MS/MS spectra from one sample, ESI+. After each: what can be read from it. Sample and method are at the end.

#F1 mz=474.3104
97.064:6[C6H9O+] 99.045:7 120.089:6 125.096:5[C8H13O+] 139.073:4 160.994:5 196.107:5[C9H14N3O2+] 209.116:6 246.162:5 289.096:15[C18H13N2O2+] 301.263:4[C20H33N2+] 317.900:5 333.148:4 343.205:5[C25H27O+] 345.160:24[C22H21N2O2+] 346.171:8 371.406:6 387.285:6 401.223:100[C26H29N2O2+ loss of C4H11N] 402.226:23 457.290:17 458.276:5
Call: Best ion formula, uncertain: C30H40N3O2+. (p = 0.77). Eluted at 9.3 min.

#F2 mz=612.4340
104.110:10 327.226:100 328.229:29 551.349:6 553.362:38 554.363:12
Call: Best ion formula, uncertain: C32H64NNaO6P+. This ion alone may not settle the call. Eluted at 9.0 min.

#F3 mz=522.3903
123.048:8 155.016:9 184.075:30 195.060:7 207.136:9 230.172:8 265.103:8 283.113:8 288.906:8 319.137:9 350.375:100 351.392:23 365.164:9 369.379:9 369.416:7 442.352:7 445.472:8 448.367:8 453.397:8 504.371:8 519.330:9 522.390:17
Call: Best ion formula, uncertain: C27H57NO6P+. Eluted at 9.3 min.

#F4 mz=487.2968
263.047:50[C13H12O4P+] 264.049:6 265.054:4 319.108:100[C17H20O4P+] 320.119:14 337.112:4 375.171:85[C21H28O4P+] 376.174:24 377.181:6 431.239:7
Call: Likely formula C29H43O4P ([M+H]+, ion C29H44O4P+). (p = 0.81). Eluted at 8.5 min.
Ranked candidates for C29H43O4P [M+H]+: CC(C)(C)c1cc2c(c(C(C)(C)C)c1)OP(=O)(O)Oc1c(cc(C(C)(C)C)cc1C(C)(C)C)C2: 48%; other: 52%

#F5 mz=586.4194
104.107:24[C5H14NO+] 146.981:9[C2H5NaO4P+] 525.327:6 527.346:100[C27H53NaO6P+ loss of C3H9N] 528.351:35 529.352:5 586.421:9[C30H62NNaO6P+ precursor]
Call: Likely the lipid LPC O-22:1 (C30H62NO6P, [M+Na]+). (p = 0.79). Eluted at 8.6 min.

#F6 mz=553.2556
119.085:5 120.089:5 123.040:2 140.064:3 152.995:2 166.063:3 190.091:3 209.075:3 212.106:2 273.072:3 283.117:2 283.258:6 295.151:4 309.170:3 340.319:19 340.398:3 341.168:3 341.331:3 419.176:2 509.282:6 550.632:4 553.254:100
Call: Best ion formula, uncertain: C34H34N4NaO2+. This ion alone may not settle the call. Eluted at 8.6 min.

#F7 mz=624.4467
123.041:7 139.076:6[C8H11O2+] 141.027:8 148.086:5 151.072:6 164.938:5 165.090:100[C10H13O2+] 166.090:11 181.088:5 189.005:5 195.067:8 201.132:5 223.058:6 297.143:6 341.122:9[C16H21O8+] 355.067:8 366.198:5 430.371:7 431.392:16 432.388:8 514.457:5 622.484:5
Call: Best ion formula, uncertain: C35H62NO8+. (p = 0.53). Eluted at 9.8 min.

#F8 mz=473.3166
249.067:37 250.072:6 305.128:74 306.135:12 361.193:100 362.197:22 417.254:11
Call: Likely formula C29H45O3P ([M+H]+, ion C29H46O3P+). Eluted at 9.8 min.

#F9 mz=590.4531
86.095:9[C5H12N+] 104.107:100[C5H14NO+] 105.111:10 125.000:23[C2H6O4P+] 181.025:5[C5H10O5P+] 184.073:86[C5H15NO4P+] 588.435:8 590.452:63[C32H65NO6P+ precursor]
Call: Likely formula C32H64NO6P ([M+H]+, ion C32H65NO6P+). (p = 0.93). Eluted at 8.8 min.

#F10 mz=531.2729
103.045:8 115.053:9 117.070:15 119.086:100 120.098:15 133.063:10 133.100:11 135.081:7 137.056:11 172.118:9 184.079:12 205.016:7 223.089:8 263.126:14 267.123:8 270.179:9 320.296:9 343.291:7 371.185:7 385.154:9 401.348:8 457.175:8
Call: Low-mass fragments fit 133.100 C10H13+, 117.070 C9H9+. Eluted at 8.6 min.

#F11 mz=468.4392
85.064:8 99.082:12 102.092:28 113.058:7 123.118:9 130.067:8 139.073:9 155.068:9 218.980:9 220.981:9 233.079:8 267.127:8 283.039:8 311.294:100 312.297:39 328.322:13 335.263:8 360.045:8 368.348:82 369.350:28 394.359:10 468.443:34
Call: Composition C29H58NO3+; not identified further. A better scan would help confirm this. Eluted at 8.7 min.

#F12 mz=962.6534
417.255:11 473.316:100[C29H46O3P+] 474.321:27 475.323:5 495.300:28
Call: Likely formula C29H45O3P ([2M+NH4]+, ion C58H94NO6P2+). Likely class: Benzene and substituted derivatives. This ion alone may not settle the call. (p = 0.87). Eluted at 9.8 min.

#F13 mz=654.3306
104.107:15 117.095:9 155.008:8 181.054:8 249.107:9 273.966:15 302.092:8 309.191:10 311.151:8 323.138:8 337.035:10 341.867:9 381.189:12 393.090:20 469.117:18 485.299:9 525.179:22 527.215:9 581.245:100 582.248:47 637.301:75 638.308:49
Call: Best ion formula, uncertain: C33H54NO8P2+. The call may need more than this one scan. Eluted at 8.7 min.

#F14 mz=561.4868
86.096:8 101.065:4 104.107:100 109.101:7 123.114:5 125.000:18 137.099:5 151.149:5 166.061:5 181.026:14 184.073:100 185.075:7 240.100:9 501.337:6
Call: Low-mass fragments fit 109.101 C8H13+, 104.107 C5H14NO+, 86.096 C5H12N+. Possible markers: 104.107 (choline). Eluted at 8.6 min.

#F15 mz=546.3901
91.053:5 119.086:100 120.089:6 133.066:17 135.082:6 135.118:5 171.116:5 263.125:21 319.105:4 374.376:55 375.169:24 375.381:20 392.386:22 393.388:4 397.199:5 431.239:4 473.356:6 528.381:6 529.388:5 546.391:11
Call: Low-mass fragments fit 119.086 C9H11+, 91.053 C7H7+. Eluted at 8.6 min.

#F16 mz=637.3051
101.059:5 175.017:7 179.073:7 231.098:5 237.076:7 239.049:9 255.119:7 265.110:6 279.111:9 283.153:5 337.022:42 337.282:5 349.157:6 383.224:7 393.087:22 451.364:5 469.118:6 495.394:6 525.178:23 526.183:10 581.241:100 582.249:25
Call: Precursor loses C4H8 to 581.241. Low-mass fragments fit 101.059 C5H9O2+. Eluted at 8.7 min.

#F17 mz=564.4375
86.097:6[C5H12N+] 97.102:5[C7H13+] 104.107:100[C5H14NO+] 105.110:8 125.000:16[C2H6O4P+] 135.117:4[C10H15+] 147.115:6 181.028:7 184.073:100[C5H15NO4P+] 240.100:6 263.237:5[C18H31O+] 548.378:11 562.421:13 564.439:62[C30H63NO6P+ precursor]
Call: Tentatively the lipid LPC O-22:1 (C30H62NO6P, [M+H]+). (p = 0.91). Eluted at 8.5 min.

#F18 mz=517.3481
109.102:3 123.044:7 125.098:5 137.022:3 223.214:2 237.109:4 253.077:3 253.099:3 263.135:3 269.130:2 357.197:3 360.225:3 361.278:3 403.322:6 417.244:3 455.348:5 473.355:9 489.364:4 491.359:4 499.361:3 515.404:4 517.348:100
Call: Low-mass fragments fit 123.044 C7H7O2+, 109.102 C8H13+. Eluted at 9.7 min.

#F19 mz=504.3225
263.047:20 319.108:46[C17H20O4P+] 320.112:6 375.172:100[C21H28O4P+] 376.176:19 393.186:4 431.234:18[C25H36O4P+ loss of C4H11N] 487.299:6
Call: Tentatively CC(C)(C)c1cc2c(c(C(C)(C)C)c1)OP(=O)(O)Oc1c(cc(C(C)(C)C)cc1C(C)(C)C)C2 (C29H43O4P, [M+NH4]+). (p = 0.62). Eluted at 8.6 min.
Ranked candidates for C29H43O4P [M+NH4]+: CC(C)(C)c1cc2c(c(C(C)(C)C)c1)OP(=O)(O)Oc1c(cc(C(C)(C)C)cc1C(C)(C)C)C2: 62%; other: 38%

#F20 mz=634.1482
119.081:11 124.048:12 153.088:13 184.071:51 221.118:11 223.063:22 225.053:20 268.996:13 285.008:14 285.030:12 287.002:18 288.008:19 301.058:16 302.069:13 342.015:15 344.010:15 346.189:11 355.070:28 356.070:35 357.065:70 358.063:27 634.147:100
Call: Low-mass fragments fit 119.081 C4H11N2O2+. Eluted at 9.5 min.

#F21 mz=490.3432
249.067:12[C13H14O3P+] 305.130:36[C17H22O3P+] 306.133:6 361.191:100[C21H30O3P+] 362.195:22 417.254:28[C25H38O3P+ loss of C4H11N] 418.257:7 473.316:8[C29H46O3P+ loss of NH3]
Call: Best ion formula, uncertain: C29H49NO3P+. A better scan would help confirm this. (p = 0.77). Eluted at 9.8 min.
Ranked candidates for C29H45O3P [M+NH4]+: bis(2,4-ditert-butylphenyl) methyl phosphite, COP(Oc1ccc(C(C)(C)C)cc1C(C)(C)C)Oc1ccc(C(C)(C)C)cc1C(C)(C)C: 29%; CC(C)(C)c1ccc(OP(C)(=O)Oc2ccc(C(C)(C)C)cc2C(C)(C)C)c(C(C)(C)C)c1: 8%; other: 63%

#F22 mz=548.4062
95.086:5[C7H11+] 98.099:8 98.987:9 116.957:4 116.993:4 138.098:4 142.025:5[C2H9NO4P+] 153.049:4 155.013:12 165.091:6[C10H13O2+] 184.074:5 191.178:5 211.220:4 215.135:5 238.080:5 376.393:100[C26H50N+] 377.400:25 378.397:5 394.400:40 474.368:5 530.387:5 548.403:9[C29H59NO6P+ precursor]
Call: Likely the lipid LPE O-24:2 (C29H58NO6P, [M+H]+). (p = 0.76). Eluted at 9.3 min.

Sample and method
Sample origin: Homo sapiens
MS platform: maXis
Preparation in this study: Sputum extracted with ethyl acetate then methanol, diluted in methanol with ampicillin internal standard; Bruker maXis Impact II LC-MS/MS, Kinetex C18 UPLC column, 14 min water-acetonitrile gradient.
Material: sputum
Method: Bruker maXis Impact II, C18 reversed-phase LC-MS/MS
Extract: ethyl acetate and methanol
Clinical group: cystic fibrosis
Project: Longitudinal CF Sputum Samples
Tags: Cystic Fibrosis
